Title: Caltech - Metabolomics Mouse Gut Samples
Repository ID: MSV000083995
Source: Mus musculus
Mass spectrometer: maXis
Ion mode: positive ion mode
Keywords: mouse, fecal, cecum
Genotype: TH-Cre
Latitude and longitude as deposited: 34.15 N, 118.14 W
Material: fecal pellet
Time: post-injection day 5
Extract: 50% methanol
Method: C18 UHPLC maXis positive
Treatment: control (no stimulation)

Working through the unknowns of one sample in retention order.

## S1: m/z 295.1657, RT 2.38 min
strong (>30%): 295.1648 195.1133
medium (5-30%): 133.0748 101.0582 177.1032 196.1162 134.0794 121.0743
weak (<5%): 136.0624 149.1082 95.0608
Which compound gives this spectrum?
Best ion formula, uncertain: C15H23N2O4+. (p = 0.61).
Fragment ions: m/z 101.0582 C5H9O2+ (C10H14N2O2 lost) | m/z 121.0743 C7H9N2+ (C8H14O4 lost) | m/z 133.0748 C8H9N2+ (C7H14O4 lost) | m/z 195.1133 C10H15N2O2+ (C5H8O2 lost) | m/z 295.1648 C15H23N2O4+ precursor

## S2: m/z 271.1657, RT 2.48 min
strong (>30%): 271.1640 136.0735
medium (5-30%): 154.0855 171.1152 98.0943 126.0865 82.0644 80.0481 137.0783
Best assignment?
Best ion formula, uncertain: C13H23N2O4+. This scan alone may not settle the call.

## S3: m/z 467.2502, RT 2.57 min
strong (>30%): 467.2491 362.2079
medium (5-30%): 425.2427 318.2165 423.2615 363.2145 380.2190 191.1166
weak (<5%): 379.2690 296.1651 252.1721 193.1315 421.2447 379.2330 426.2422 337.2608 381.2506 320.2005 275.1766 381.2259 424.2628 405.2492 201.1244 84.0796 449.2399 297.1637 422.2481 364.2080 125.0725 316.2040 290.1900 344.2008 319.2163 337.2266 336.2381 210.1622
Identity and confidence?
Best ion formula, uncertain: C22H35N4O7+. (p = 0.58).
Possible structures for C22H34N4O7 [M+H]+ (probability): 23% CC(=O)NC(CCCCN=c1ccn(CCCCC(NC(C)=O)C(=O)O)c(C)c1O)C(=O)O | 77% something else
Fragment ions: m/z 84.0796 C5H10N+ | m/z 191.1166 C11H15N2O+ | m/z 193.1315 C11H17N2O+ | m/z 252.1721 C18H22N+ | m/z 296.1651 C19H22NO2+ (C3H13N3O5 lost) | m/z 297.1637 C11H25N2O7+ (C11H10N2 lost) | m/z 318.2165 C18H28N3O2+ (C4H7NO5 lost) | m/z 362.2079 C19H28N3O4+ (C3H7NO3 lost) | m/z 379.2330 C19H31N4O4+ (C3H4O3 lost) | m/z 379.2690 C20H35N4O3+ (C2O4 lost) | m/z 405.2492 C21H33N4O4+ (CH2O3 lost) | m/z 421.2447 C21H33N4O5+ (CH2O2 lost) | m/z 449.2399 C22H33N4O6+ (H2O lost) | m/z 467.2491 C22H35N4O7+ precursor

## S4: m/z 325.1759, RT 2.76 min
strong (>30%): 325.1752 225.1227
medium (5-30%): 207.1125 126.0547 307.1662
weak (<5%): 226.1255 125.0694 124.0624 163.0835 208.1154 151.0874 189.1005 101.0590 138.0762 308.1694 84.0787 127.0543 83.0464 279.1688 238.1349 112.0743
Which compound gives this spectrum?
Ion C16H25N2O5+, likely [M+H]+ of C16H24N2O5; structure open. This scan alone may not settle the call. (p = 0.73).
Possible structures for C16H24N2O5 [M+H]+ (probability): 9% Z-DAP(BOC)-OL, CC(C)(C)OC(=O)NCC(CO)NC(=O)OCc1ccccc1 | 6% CC(C)(C)OC(=O)NC(CO)CNC(=O)OCc1ccccc1 | 85% something else
Fragment ions: m/z 101.0590 C5H9O2+ | m/z 125.0694 C6H9N2O+ | m/z 126.0547 C6H8NO2+ (C10H17NO3 lost) | m/z 189.1005 C11H13N2O+ (C5H12O4 lost) | m/z 207.1125 C11H15N2O2+ (C5H10O3 lost) | m/z 225.1227 C11H17N2O3+ (C5H8O2 lost) | m/z 325.1752 C16H25N2O5+ precursor

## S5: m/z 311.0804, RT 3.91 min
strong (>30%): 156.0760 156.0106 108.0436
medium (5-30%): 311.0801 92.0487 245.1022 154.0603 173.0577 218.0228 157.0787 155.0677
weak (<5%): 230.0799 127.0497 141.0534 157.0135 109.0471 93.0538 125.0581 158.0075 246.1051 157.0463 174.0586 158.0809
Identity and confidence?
[M+H]+ of C12H14N4O4S, probably Sulfadimethoxine, COc1cc(NS(=O)(=O)c2ccc(N)cc2)nc(OC)n1. (p = 0.79).
Possible structures for C12H14N4O4S [M+H]+ (probability): 79% Sulfadimethoxine, COc1cc(NS(=O)(=O)c2ccc(N)cc2)nc(OC)n1 | 9% sulphamoprine, COc1cc(OC)nc(NS(=O)(=O)c2ccc(N)cc2)n1 | 5% Sulfadoxine, COc1ncnc(NS(=O)(=O)c2ccc(N)cc2)c1OC | 7% something else
Fragment ions: m/z 92.0487 C6H6N+ (*c1ccc(N)cc1) | m/z 108.0436 C6H6NO+ | m/z 154.0603 C6H8N3O2+ (*Nc1cc(OC)nc(OC)n1) | m/z 156.0106 C6H6NO2S+ (*S(=O)(=O)c1ccc(N)cc1) | m/z 156.0760 C6H10N3O2+ (*Nc1cc(OC)nc(OC)n1) | m/z 218.0228 C6H8N3O4S+ (*S(=O)(=O)Nc1cc(OC)nc(OC)n1) | m/z 245.1022 C12H13N4O2+ (H2O2S lost) | m/z 311.0801 C12H15N4O4S+ precursor

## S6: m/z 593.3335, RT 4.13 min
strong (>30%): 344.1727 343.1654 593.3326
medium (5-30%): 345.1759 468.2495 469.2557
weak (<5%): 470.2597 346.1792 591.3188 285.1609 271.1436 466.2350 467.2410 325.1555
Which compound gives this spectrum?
Ion C33H45N4O6+, likely [M+H]+ of C33H44N4O6; structure open. (p = 0.73).
Possible structures for C33H44N4O6 [M+H]+ (probability): 16% CCC1=C(C)C(Cc2[nH]c(C=C3N=C(CC4NC(=O)C(C)C4CC)C(C)=C3CCC(=O)O)c(CCC(=O)O)c2C)NC1=O (in silico) | 84% something else
Fragment ions: m/z 344.1727 C22H22N3O+ | m/z 469.2557 C28H37O6+ (C5H8N4 lost) | m/z 593.3326 C33H45N4O6+ precursor

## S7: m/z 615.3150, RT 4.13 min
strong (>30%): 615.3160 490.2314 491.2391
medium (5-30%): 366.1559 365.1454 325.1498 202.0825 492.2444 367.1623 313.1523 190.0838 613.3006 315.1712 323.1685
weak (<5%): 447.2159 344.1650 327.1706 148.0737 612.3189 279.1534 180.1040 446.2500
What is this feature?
[M+Na]+ of C33H44N4O6; best candidate, uncertain: Urobilinogen, CCC1=C(C)C(Cc2[nH]c(Cc3[nH]c(CC4NC(=O)C(C)=C4CC)c(C)c3CCC(=O)O)c(CCC(=O)O)c2C)NC1=O. Class: Tetrapyrroles and derivatives. (p = 0.59).
Possible structures for C33H44N4O6 [M+Na]+ (probability): 59% Urobilinogen, CCC1=C(C)C(Cc2[nH]c(Cc3[nH]c(CC4NC(=O)C(C)=C4CC)c(C)c3CCC(=O)O)c(CCC(=O)O)c2C)NC1=O | 5% CCC1=C(C)C(Cc2[nH]c(Cc3[nH]c(CC4NC(=O)C(CC)=C4C)c(C)c3CCC(=O)O)c(CCC(=O)O)c2C)NC1=O | 36% something else
Fragment ions: m/z 366.1559 C22H21N3NaO+ | m/z 615.3160 C33H44N4NaO6+ precursor

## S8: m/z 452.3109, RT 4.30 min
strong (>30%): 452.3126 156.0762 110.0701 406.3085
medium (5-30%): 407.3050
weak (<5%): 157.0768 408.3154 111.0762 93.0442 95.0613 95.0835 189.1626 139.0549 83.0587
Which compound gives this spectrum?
Best ion formula, uncertain: C24H42N3O5+. The call may need more than this one scan. (p = 0.59).
Possible structures for C24H41N3O5 [M+H]+ (probability): 6% O=C(O)CCCCCCCCCCCCCCCCC(=O)NC(Cc1cnc[nH]1)C(=O)O (in silico) | 4% O=C(CCCCCCCC1OC1CCCCCCCCO)NC(Cc1cnc[nH]1)C(=O)O (in silico) | 90% something else
Fragment ions: m/z 93.0442 C5H5N2+ | m/z 110.0701 C5H8N3+ | m/z 156.0762 C6H10N3O2+ | m/z 189.1626 C14H21+ | m/z 452.3126 C24H42N3O5+ precursor

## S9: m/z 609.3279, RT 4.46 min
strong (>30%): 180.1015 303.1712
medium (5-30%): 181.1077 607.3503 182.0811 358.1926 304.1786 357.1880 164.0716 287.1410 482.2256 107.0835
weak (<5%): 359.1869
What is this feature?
Ion C33H45N4O7+, likely [M+H]+ of C33H44N4O7; structure open. Class: Tetrapyrroles and derivatives. (p = 0.85).
Possible structures for C33H44N4O7 [M+H]+ (probability): 30% CCC1=C(C)C(Cc2[nH]c(Cc3[nH]c(CC4NC(=O)C(C)=C4CCO)c(C)c3CCC(=O)O)c(CCC(=O)O)c2C)NC1=O | 4% CC=C1C(=O)NC(Cc2[nH]c(Cc3[nH]c(=CC4NC(=O)C(C)C4CC)c(=CO)c3CCC(=O)O)c(CCC(=O)O)c2C)C1C | 4% CCC1C(=O)NC(Cc2[nH]c(Cc3[nH]c(C=C4NC(=O)C(C)C4CC)c(C)c3CCC(=O)O)c(CCC(=O)O)c2C)C1=CO | 62% something else
Fragment ions: m/z 180.1015 C10H14NO2+ | m/z 182.0811 C9H12NO3+ | m/z 287.1410 C21H19O+ | m/z 304.1786 C20H22N3+ | m/z 359.1869 C22H23N4O+ | m/z 482.2256 C26H32N3O6+ (C7H13NO lost)

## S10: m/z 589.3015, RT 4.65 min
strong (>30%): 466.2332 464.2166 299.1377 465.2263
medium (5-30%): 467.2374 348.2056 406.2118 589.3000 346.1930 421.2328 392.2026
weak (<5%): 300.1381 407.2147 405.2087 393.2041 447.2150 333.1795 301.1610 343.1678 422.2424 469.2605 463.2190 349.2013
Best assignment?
Ion C33H41N4O6+, likely [M+H]+ of C33H40N4O6; structure open. Class: Tetrapyrroles and derivatives. (p = 0.85).
Possible structures for C33H40N4O6 [M+H]+ (probability): 13% CC=C1C(=CC2=NC(=Cc3[nH]c(CC4NC(=O)C(CC)=C4C)c(C)c3CCC(=O)O)C(CCC(=O)O)=C2C)NC(=O)C1C (in silico) | 87% something else
Fragment ions: m/z 299.1377 C17H19N2O3+ | m/z 346.1930 C15H28N3O6+ | m/z 348.2056 C22H26N3O+ | m/z 392.2026 C21H30NO6+ (C12H11N3 lost) | m/z 465.2263 C28H33O6+ (C5H8N4 lost) | m/z 589.3000 C33H41N4O6+ precursor

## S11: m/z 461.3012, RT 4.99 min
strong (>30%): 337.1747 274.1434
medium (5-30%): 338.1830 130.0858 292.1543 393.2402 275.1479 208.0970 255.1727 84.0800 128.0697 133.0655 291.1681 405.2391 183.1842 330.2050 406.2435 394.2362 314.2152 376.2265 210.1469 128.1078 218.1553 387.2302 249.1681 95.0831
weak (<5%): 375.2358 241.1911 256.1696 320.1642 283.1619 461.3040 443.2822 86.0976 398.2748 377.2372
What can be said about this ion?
Ion C26H41N2O5+, likely [M+H]+ of C26H40N2O5; structure open. (p = 0.84).
Fragment ions: m/z 84.0800 C5H10N+ | m/z 128.0697 C6H10NO2+ | m/z 130.0858 C6H12NO2+ | m/z 183.1842 C11H23N2+ | m/z 208.0970 C11H14NO3+ | m/z 210.1469 C12H20NO2+ | m/z 241.1911 C13H25N2O2+ | m/z 249.1681 C12H25O5+ | m/z 255.1727 C18H23O+ | m/z 256.1696 C17H22NO+ | m/z 274.1434 C16H20NO3+ (C10H21NO2 lost) | m/z 283.1619 C14H23N2O4+ (C12H18O lost) | m/z 291.1681 C16H23N2O3+ (C10H18O2 lost) | m/z 292.1543 C16H22NO4+ (C10H19NO lost) | m/z 330.2050 C20H28NO3+ (C6H13NO2 lost) | m/z 337.1747 C17H25N2O5+ (C9H16 lost) | m/z 338.1830 C17H26N2O5+• | m/z 376.2265 C25H30NO2+ (CH11NO3 lost) | m/z 394.2362 C25H32NO3+ (CH9NO2 lost) | m/z 405.2391 C22H33N2O5+ (C4H8 lost) | m/z 461.3040 C26H41N2O5+ precursor

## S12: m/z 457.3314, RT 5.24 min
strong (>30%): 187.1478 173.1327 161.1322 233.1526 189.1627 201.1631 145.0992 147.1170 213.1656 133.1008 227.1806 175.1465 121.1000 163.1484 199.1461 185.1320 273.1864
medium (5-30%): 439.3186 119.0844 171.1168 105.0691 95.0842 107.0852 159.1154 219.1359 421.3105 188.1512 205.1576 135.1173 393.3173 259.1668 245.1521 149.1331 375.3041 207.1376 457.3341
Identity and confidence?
Ion C29H45O4+, likely [M+H]+ of C29H44O4; structure open. (p = 0.86).
Possible structures for C29H44O4 [M+H]+ (probability): 17% 30-Norhederagenin, C=C1CCC2(C(=O)O)CCC3(C)C(=CCC4C5(C)CCC(O)C(C)(CO)C5CCC43C)C2C1 | 83% something else
Fragment ions: m/z 95.0842 C7H11+ | m/z 105.0691 C8H9+ | m/z 107.0852 C8H11+ | m/z 119.0844 C9H11+ | m/z 121.1000 C9H13+ | m/z 133.1008 C10H13+ | m/z 135.1173 C10H15+ | m/z 147.1170 C11H15+ | m/z 159.1154 C12H15+ | m/z 161.1322 C12H17+ | m/z 163.1484 C12H19+ | m/z 171.1168 C13H15+ | m/z 173.1327 C13H17+ | m/z 175.1465 C13H19+ | m/z 185.1320 C14H17+ | m/z 187.1478 C14H19+ | m/z 189.1627 C14H21+ | m/z 199.1461 C15H19+ | m/z 201.1631 C15H21+ | m/z 205.1576 C14H21O+ | m/z 207.1376 C13H19O2+ | m/z 219.1359 C14H19O2+ | m/z 233.1526 C15H21O2+ | m/z 245.1521 C16H21O2+ | m/z 259.1668 C17H23O2+ (C12H22O2 lost) | m/z 375.3041 C28H39+ (CH6O4 lost) | m/z 421.3105 C29H41O2+ (2 H2O lost) | m/z 439.3186 C29H43O3+ (H2O lost) | m/z 457.3341 C29H45O4+ precursor

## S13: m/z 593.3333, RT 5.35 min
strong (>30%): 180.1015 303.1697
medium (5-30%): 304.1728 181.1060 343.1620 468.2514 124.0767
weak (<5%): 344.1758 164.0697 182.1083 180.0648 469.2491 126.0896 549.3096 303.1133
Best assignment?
[M+H]+ of C33H44N4O6; best candidate, uncertain: Urobilinogen, CCC1=C(C)C(Cc2[nH]c(Cc3[nH]c(CC4NC(=O)C(C)=C4CC)c(C)c3CCC(=O)O)c(CCC(=O)O)c2C)NC1=O. (p = 0.64).
Possible structures for C33H44N4O6 [M+H]+ (probability): 64% Urobilinogen, CCC1=C(C)C(Cc2[nH]c(Cc3[nH]c(CC4NC(=O)C(C)=C4CC)c(C)c3CCC(=O)O)c(CCC(=O)O)c2C)NC1=O | 6% CCC1=C(C)C(Cc2[nH]c(Cc3[nH]c(CC4NC(=O)C(CC)=C4C)c(C)c3CCC(=O)O)c(CCC(=O)O)c2C)NC1=O | 30% something else
Fragment ions: m/z 164.0697 C9H10NO2+ | m/z 180.1015 C10H14NO2+ | m/z 303.1697 C17H23N2O3+ | m/z 468.2514 C31H34NO3+ (C2H11N3O3 lost)

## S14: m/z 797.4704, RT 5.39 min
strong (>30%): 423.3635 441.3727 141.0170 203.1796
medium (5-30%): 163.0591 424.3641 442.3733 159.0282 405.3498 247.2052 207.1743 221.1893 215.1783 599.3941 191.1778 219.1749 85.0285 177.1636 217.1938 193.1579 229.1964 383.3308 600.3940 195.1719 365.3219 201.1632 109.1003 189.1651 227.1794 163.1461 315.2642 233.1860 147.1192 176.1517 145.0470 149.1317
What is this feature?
The ion is C42H69O14+. (p = 1.00).
Fragment ions: m/z 85.0285 C4H5O2+ | m/z 109.1003 C8H13+ | m/z 141.0170 C6H5O4+ | m/z 149.1317 C11H17+ | m/z 159.0282 C6H7O5+ | m/z 163.0591 C6H11O5+ | m/z 163.1461 C12H19+ | m/z 177.1636 C13H21+ | m/z 191.1778 C14H23+ | m/z 193.1579 C13H21O+ | m/z 201.1632 C15H21+ | m/z 203.1796 C15H23+ | m/z 207.1743 C14H23O+ | m/z 215.1783 C16H23+ | m/z 217.1938 C16H25+ | m/z 221.1893 C15H25O+ | m/z 227.1794 C17H23+ | m/z 247.2052 C17H27O+ | m/z 383.3308 C27H43O+ | m/z 405.3498 C30H45+ | m/z 441.3727 C30H49O2+

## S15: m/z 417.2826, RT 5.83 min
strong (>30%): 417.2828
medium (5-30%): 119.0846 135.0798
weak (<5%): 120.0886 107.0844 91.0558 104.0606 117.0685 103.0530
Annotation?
Best ion formula, uncertain: C20H42NaO7+. This ion alone may not settle the call. (p = 0.68).
Fragment ions: m/z 107.0844 C8H11+ | m/z 119.0846 C9H11+ | m/z 135.0798 C9H11O+ | m/z 417.2828 C20H42NaO7+ precursor

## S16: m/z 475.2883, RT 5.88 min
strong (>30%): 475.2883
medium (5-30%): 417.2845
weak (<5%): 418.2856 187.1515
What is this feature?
Ion C22H44NaO9+, likely [M+Na]+ of C22H44O9; structure open. This scan alone may not settle the call. (p = 0.76).
Possible structures for C22H44O9 [M+Na]+ (probability): 33% CCCCCCCCOCCOCCOCCOCCOCCOCCOCC(=O)O | 67% something else
Fragment ions: m/z 417.2845 C22H41O7+ (H3NaO2 lost) | m/z 475.2883 C22H44NaO9+ precursor
